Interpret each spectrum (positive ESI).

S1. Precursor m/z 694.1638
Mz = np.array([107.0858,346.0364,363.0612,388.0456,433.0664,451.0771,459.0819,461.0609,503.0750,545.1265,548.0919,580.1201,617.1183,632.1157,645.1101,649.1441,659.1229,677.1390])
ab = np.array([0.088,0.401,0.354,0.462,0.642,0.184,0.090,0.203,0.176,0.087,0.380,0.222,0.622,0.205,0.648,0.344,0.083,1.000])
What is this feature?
Fragments with one fitting formula: 107.0858 C8H11+. No formula scored well. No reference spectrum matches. It comes off at 8.6 min.

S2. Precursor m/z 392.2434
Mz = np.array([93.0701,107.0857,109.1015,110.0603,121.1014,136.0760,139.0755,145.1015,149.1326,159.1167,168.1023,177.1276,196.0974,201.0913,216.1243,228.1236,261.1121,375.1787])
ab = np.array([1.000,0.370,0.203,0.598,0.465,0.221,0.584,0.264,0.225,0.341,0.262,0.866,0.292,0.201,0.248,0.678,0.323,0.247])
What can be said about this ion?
Fragments with one fitting formula: 168.1023 C9H14NO2+, 159.1167 C12H15+, 149.1326 C11H17+, 145.1015 C11H13+, 136.0760 C8H10NO+, 121.1014 C9H13+, 110.0603 C6H8NO+, 109.1015 C8H13+, 107.0857 C8H11+, 93.0701 C7H9+. Often a marker: 136.0760 (tyrosine immonium); isomers are possible. No formula scored well. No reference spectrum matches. It comes off at 8.7 min.

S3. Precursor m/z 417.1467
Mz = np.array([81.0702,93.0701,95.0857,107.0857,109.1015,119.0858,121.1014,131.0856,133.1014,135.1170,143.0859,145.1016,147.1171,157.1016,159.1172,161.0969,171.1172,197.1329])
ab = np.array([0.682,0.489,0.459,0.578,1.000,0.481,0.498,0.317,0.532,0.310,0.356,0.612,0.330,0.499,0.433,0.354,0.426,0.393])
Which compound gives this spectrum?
Fragments with one fitting formula: 171.1172 C13H15+, 159.1172 C12H15+, 157.1016 C12H13+, 147.1171 C11H15+, 145.1016 C11H13+, 143.0859 C11H11+, 135.1170 C10H15+, 133.1014 C10H13+, 131.0856 C10H11+, 121.1014 C9H13+, 119.0858 C9H11+, 109.1015 C8H13+, 107.0857 C8H11+, 95.0857 C7H11+, 93.0701 C7H9+, 81.0702 C6H9+. No formula scored well. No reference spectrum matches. It comes off at 8.8 min.

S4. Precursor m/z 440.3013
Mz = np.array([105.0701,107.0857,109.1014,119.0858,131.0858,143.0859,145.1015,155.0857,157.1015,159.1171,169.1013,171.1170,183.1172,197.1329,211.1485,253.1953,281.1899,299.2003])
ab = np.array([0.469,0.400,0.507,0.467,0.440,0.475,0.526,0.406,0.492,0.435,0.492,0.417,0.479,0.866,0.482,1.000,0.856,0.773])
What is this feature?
Fragments with one fitting formula: 171.1170 C13H15+, 169.1013 C13H13+, 159.1171 C12H15+, 157.1015 C12H13+, 155.0857 C12H11+, 145.1015 C11H13+, 143.0859 C11H11+, 131.0858 C10H11+, 119.0858 C9H11+, 109.1014 C8H13+, 107.0857 C8H11+, 105.0701 C8H9+. No formula scored well. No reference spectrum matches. It comes off at 8.9 min.

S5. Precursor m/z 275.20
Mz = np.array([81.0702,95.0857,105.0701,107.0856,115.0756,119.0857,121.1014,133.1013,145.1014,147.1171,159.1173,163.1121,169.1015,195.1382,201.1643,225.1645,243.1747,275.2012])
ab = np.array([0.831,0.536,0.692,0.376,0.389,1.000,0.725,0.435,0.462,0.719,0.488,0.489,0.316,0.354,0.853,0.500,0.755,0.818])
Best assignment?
Fragments with one fitting formula: 163.1121 C11H15O+, 159.1173 C12H15+, 147.1171 C11H15+, 145.1014 C11H13+, 133.1013 C10H13+, 121.1014 C9H13+, 119.0857 C9H11+, 115.0756 C6H11O2+, 107.0856 C8H11+, 105.0701 C8H9+, 95.0857 C7H11+, 81.0702 C6H9+. No formula scored well. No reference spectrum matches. It comes off at 9.0 min.

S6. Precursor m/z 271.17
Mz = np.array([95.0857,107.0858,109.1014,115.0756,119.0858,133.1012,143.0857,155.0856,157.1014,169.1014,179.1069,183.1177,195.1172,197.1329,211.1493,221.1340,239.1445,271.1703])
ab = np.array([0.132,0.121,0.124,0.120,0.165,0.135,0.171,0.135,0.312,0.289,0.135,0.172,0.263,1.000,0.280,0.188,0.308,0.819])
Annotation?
Fragments with one fitting formula: 169.1014 C13H13+, 157.1014 C12H13+, 155.0856 C12H11+, 143.0857 C11H11+, 133.1012 C10H13+, 119.0858 C9H11+, 115.0756 C6H11O2+, 109.1014 C8H13+, 107.0858 C8H11+, 95.0857 C7H11+. No formula scored well. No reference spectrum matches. It comes off at 9.0 min.

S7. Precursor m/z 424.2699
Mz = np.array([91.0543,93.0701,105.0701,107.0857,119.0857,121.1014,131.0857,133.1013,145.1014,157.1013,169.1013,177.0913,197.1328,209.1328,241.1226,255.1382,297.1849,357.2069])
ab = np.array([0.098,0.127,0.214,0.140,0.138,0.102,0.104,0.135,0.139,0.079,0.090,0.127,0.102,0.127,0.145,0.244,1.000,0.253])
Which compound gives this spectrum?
Fragments with one fitting formula: 169.1013 C13H13+, 157.1013 C12H13+, 145.1014 C11H13+, 133.1013 C10H13+, 131.0857 C10H11+, 121.1014 C9H13+, 119.0857 C9H11+, 107.0857 C8H11+, 105.0701 C8H9+, 93.0701 C7H9+, 91.0543 C7H7+. No formula scored well. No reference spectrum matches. It comes off at 9.1 min.

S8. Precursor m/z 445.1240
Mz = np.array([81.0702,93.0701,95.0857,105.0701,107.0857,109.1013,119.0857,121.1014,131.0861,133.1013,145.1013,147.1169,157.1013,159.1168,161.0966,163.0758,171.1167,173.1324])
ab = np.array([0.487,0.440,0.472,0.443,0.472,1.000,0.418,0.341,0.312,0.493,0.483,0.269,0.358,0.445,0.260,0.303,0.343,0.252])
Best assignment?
Fragments with one fitting formula: 173.1324 C13H17+, 171.1167 C13H15+, 159.1168 C12H15+, 157.1013 C12H13+, 147.1169 C11H15+, 145.1013 C11H13+, 133.1013 C10H13+, 131.0861 C10H11+, 121.1014 C9H13+, 119.0857 C9H11+, 109.1013 C8H13+, 107.0857 C8H11+, 105.0701 C8H9+, 95.0857 C7H11+, 93.0701 C7H9+, 81.0702 C6H9+. No formula scored well. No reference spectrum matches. It comes off at 9.1 min.

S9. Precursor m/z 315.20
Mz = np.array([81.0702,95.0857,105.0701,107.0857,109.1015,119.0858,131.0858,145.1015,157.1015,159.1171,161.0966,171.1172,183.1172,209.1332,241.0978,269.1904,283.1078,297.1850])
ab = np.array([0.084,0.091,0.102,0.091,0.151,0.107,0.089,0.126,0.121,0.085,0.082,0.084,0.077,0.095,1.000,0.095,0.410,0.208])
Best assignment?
Fragments with one fitting formula: 109.1015 C8H13+, 107.0857 C8H11+, 105.0701 C8H9+, 95.0857 C7H11+, 81.0702 C6H9+. No formula scored well. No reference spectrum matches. It comes off at 9.2 min.

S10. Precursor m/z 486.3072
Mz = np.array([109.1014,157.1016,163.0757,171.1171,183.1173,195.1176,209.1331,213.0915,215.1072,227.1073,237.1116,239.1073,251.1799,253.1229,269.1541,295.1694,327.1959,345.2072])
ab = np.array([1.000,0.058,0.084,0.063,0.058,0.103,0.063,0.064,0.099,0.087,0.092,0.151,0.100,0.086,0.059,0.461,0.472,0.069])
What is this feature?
Fragments with one fitting formula: 171.1171 C13H15+, 157.1016 C12H13+, 109.1014 C8H13+. No formula scored well. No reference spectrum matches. It comes off at 9.2 min.

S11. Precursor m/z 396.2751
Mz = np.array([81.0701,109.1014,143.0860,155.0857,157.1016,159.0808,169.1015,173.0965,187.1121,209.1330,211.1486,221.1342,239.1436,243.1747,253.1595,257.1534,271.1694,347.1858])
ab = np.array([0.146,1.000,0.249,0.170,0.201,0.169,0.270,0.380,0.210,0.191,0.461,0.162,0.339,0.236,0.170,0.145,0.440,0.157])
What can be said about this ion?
Fragments with one fitting formula: 169.1015 C13H13+, 157.1016 C12H13+, 155.0857 C12H11+, 143.0860 C11H11+, 109.1014 C8H13+, 81.0701 C6H9+. No formula scored well. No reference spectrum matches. It comes off at 9.2 min.

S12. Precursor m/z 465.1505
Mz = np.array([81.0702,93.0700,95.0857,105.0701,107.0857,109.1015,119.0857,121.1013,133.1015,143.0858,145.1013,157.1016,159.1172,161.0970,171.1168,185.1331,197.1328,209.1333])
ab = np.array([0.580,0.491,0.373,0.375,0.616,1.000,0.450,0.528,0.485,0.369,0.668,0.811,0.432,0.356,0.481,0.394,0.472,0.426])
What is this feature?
Fragments with one fitting formula: 171.1168 C13H15+, 159.1172 C12H15+, 157.1016 C12H13+, 145.1013 C11H13+, 143.0858 C11H11+, 133.1015 C10H13+, 121.1013 C9H13+, 119.0857 C9H11+, 109.1015 C8H13+, 107.0857 C8H11+, 105.0701 C8H9+, 95.0857 C7H11+, 93.0700 C7H9+, 81.0702 C6H9+. No formula scored well. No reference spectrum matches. It comes off at 9.2 min.

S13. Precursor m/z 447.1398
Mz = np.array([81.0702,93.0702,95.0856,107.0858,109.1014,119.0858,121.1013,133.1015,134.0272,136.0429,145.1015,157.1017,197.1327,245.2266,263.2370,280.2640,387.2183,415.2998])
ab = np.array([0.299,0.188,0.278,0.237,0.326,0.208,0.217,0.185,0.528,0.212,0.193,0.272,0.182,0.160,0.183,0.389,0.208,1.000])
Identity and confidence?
Fragments with one fitting formula: 157.1017 C12H13+, 145.1015 C11H13+, 133.1015 C10H13+, 121.1013 C9H13+, 119.0858 C9H11+, 109.1014 C8H13+, 107.0858 C8H11+, 95.0856 C7H11+, 93.0702 C7H9+, 81.0702 C6H9+. No formula scored well. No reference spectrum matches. It comes off at 9.2 min.

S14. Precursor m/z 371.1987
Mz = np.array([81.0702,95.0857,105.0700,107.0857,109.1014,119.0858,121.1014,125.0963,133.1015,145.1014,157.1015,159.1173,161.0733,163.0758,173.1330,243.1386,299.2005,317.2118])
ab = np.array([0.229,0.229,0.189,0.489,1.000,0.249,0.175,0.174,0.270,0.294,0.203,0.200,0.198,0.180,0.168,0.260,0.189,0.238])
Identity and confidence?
Fragments with one fitting formula: 173.1330 C13H17+, 159.1173 C12H15+, 157.1015 C12H13+, 145.1014 C11H13+, 133.1015 C10H13+, 125.0963 C8H13O+, 121.1014 C9H13+, 119.0858 C9H11+, 109.1014 C8H13+, 107.0857 C8H11+, 105.0700 C8H9+, 95.0857 C7H11+, 81.0702 C6H9+. No formula scored well. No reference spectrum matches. It comes off at 9.2 min.

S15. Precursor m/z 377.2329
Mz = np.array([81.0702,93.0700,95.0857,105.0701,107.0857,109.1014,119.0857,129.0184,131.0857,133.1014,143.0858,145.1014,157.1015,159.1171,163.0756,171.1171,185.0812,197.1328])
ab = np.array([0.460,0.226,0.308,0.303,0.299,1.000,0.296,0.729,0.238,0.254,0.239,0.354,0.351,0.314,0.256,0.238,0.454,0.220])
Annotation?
Fragments with one fitting formula: 171.1171 C13H15+, 159.1171 C12H15+, 157.1015 C12H13+, 145.1014 C11H13+, 143.0858 C11H11+, 133.1014 C10H13+, 131.0857 C10H11+, 129.0184 C5H5O4+, 119.0857 C9H11+, 109.1014 C8H13+, 107.0857 C8H11+, 105.0701 C8H9+, 95.0857 C7H11+, 93.0700 C7H9+, 81.0702 C6H9+. No formula scored well. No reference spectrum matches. It comes off at 9.4 min.

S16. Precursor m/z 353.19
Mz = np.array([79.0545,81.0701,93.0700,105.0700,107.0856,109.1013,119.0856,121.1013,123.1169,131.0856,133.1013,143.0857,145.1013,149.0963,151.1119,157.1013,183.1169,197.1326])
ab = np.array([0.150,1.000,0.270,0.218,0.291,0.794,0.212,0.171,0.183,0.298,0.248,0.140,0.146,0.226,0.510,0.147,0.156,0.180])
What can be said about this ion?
Fragments with one fitting formula: 157.1013 C12H13+, 151.1119 C10H15O+, 149.0963 C10H13O+, 145.1013 C11H13+, 143.0857 C11H11+, 133.1013 C10H13+, 131.0856 C10H11+, 123.1169 C9H15+, 121.1013 C9H13+, 119.0856 C9H11+, 109.1013 C8H13+, 107.0856 C8H11+, 105.0700 C8H9+, 93.0700 C7H9+, 81.0701 C6H9+, 79.0545 C6H7+. No formula scored well. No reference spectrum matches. It comes off at 9.6 min.

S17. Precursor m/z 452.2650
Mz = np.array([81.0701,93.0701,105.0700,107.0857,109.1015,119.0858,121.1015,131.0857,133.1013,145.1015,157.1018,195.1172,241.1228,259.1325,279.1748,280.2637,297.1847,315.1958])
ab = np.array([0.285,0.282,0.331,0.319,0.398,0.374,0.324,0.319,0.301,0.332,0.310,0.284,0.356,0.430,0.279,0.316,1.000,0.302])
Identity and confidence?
Fragments with one fitting formula: 157.1018 C12H13+, 145.1015 C11H13+, 133.1013 C10H13+, 131.0857 C10H11+, 121.1015 C9H13+, 119.0858 C9H11+, 109.1015 C8H13+, 107.0857 C8H11+, 105.0700 C8H9+, 93.0701 C7H9+, 81.0701 C6H9+. No formula scored well. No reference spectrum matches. It comes off at 9.6 min.

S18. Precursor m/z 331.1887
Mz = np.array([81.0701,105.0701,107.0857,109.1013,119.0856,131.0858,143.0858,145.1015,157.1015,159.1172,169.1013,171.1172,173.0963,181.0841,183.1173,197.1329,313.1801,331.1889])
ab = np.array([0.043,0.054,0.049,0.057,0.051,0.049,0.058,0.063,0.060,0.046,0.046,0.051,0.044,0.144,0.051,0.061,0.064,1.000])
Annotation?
Fragments with one fitting formula: 169.1013 C13H13+, 159.1172 C12H15+, 145.1015 C11H13+, 143.0858 C11H11+, 131.0858 C10H11+, 119.0856 C9H11+, 109.1013 C8H13+, 107.0857 C8H11+, 105.0701 C8H9+, 81.0701 C6H9+. No formula scored well. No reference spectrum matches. It comes off at 9.7 min.

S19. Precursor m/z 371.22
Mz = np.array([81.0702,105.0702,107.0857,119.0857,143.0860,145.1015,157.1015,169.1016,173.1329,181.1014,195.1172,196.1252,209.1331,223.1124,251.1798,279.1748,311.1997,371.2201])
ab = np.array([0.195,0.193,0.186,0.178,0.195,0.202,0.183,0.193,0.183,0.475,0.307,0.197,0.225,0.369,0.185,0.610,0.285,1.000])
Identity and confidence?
Fragments with one fitting formula: 173.1329 C13H17+, 169.1016 C13H13+, 157.1015 C12H13+, 145.1015 C11H13+, 143.0860 C11H11+, 119.0857 C9H11+, 107.0857 C8H11+, 105.0702 C8H9+, 81.0702 C6H9+. No formula scored well. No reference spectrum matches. It comes off at 9.9 min.

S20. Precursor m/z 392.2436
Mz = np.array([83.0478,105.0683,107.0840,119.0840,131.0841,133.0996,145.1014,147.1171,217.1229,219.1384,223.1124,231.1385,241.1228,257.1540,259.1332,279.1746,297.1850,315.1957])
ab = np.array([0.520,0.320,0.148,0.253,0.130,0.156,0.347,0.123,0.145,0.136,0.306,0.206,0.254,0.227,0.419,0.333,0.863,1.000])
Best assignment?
Fragments with one fitting formula: 147.1171 C11H15+, 145.1014 C11H13+. No formula scored well. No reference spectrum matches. It comes off at 10.0 min.

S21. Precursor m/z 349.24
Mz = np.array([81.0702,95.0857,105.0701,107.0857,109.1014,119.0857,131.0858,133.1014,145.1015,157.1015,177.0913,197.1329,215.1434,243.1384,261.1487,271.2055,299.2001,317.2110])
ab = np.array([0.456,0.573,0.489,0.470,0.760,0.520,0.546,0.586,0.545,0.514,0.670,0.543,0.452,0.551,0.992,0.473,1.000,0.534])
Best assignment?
Fragments with one fitting formula: 157.1015 C12H13+, 145.1015 C11H13+, 133.1014 C10H13+, 131.0858 C10H11+, 119.0857 C9H11+, 109.1014 C8H13+, 107.0857 C8H11+, 105.0701 C8H9+, 95.0857 C7H11+, 81.0702 C6H9+. No formula scored well. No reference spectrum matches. It comes off at 10.0 min.

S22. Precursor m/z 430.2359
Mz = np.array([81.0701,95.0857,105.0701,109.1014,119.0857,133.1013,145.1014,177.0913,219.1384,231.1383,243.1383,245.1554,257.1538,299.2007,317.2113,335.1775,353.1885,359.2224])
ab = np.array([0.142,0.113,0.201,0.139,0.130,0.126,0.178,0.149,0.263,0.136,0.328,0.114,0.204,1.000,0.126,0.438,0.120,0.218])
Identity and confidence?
Fragments with one fitting formula: 145.1014 C11H13+, 133.1013 C10H13+, 119.0857 C9H11+, 109.1014 C8H13+, 105.0701 C8H9+, 95.0857 C7H11+, 81.0701 C6H9+. No formula scored well. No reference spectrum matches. It comes off at 10.0 min.

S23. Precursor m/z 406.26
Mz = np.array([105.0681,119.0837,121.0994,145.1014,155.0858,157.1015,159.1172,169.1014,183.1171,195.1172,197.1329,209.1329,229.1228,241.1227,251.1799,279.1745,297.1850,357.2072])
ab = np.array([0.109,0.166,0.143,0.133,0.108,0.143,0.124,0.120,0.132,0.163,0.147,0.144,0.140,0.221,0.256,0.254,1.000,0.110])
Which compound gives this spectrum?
Fragments with one fitting formula: 169.1014 C13H13+, 159.1172 C12H15+, 157.1015 C12H13+, 155.0858 C12H11+, 145.1014 C11H13+. No formula scored well. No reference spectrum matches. It comes off at 10.0 min.

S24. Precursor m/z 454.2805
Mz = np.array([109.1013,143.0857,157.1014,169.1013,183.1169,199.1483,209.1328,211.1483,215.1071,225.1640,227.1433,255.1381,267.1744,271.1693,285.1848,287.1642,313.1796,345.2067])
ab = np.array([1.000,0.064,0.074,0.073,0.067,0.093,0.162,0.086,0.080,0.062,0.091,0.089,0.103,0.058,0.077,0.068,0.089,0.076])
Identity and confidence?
Fragments with one fitting formula: 169.1013 C13H13+, 157.1014 C12H13+, 143.0857 C11H11+, 109.1013 C8H13+. No formula scored well. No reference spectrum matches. It comes off at 10.1 min.

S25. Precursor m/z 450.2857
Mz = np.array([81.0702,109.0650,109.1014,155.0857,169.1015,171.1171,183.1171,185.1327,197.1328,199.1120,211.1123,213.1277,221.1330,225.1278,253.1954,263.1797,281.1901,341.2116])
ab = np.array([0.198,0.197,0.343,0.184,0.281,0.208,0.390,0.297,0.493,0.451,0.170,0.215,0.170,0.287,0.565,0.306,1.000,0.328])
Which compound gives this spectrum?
Fragments with one fitting formula: 171.1171 C13H15+, 169.1015 C13H13+, 155.0857 C12H11+, 109.1014 C8H13+, 109.0650 C7H9O+, 81.0702 C6H9+. No formula scored well. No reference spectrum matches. It comes off at 10.2 min.

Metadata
Source given for the study: environmental samples
Acquired on: Q Exactive
Preparation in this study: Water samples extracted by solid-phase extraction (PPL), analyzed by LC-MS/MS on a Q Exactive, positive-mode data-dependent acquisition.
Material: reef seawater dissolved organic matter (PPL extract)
Setting: coral reef, Moorea
Extract: solid-phase extraction (PPL)
Project: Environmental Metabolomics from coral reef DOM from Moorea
